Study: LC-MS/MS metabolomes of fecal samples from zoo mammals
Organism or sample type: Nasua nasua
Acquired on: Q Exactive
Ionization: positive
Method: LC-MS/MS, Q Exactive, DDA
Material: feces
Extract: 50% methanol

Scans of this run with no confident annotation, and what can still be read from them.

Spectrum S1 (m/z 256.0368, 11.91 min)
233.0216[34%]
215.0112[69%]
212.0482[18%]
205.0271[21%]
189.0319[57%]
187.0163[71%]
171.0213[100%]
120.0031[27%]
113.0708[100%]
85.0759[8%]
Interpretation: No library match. No formula scored well. Mass differences fit CO2 to 212.0482. Small ions: 113.0708 C5H9N2O+.

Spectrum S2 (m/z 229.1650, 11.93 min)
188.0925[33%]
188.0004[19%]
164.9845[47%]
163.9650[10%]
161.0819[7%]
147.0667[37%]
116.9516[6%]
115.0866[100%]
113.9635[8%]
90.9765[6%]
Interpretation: Ion formula C10H21N4O2+; adduct and structure open. This scan alone may not settle the call. Much of the strong signal is not assigned to this ion.

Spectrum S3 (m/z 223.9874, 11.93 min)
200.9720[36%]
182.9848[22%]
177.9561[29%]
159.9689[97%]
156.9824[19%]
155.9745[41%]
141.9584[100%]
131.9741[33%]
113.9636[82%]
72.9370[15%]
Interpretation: Reads as inorganic or metal-containing ion.
